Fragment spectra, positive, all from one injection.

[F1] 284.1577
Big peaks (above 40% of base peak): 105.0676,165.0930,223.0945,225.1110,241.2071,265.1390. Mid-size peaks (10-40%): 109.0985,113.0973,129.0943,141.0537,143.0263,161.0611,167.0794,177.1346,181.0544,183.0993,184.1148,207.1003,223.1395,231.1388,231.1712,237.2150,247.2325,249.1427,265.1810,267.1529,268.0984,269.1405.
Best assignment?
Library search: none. No formula scored well. Retention 2.8 min.

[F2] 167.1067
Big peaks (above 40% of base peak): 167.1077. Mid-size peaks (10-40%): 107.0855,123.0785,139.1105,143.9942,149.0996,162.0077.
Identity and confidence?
Likely formula C10H14O2 ([M+H]+, ion C10H15O2+). Retention 3.1 min.

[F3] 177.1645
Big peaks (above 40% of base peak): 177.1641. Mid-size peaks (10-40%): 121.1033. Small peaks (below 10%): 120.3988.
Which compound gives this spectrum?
Ion formula probably C13H21+. May be an in-source fragment. Retention 4.9 min.

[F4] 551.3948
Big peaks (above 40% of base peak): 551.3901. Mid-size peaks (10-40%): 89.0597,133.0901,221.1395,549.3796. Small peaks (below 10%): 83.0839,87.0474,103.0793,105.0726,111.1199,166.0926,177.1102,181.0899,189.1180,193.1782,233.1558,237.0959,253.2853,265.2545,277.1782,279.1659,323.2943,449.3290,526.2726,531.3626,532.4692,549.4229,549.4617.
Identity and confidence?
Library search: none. No formula scored well. Low-mass fragments fit 89.0597 C4H9O2+. Retention 8.3 min.

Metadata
Sample origin: Homo sapiens
Acquired on: maXis
Preparation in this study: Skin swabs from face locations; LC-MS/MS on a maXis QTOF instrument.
Material: facial skin swab
Time: day 14, 24 hours after use
Treatment: Colgate facial cleanser
Title: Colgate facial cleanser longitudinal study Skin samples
Tags: Facial cleanser, skin, temporal
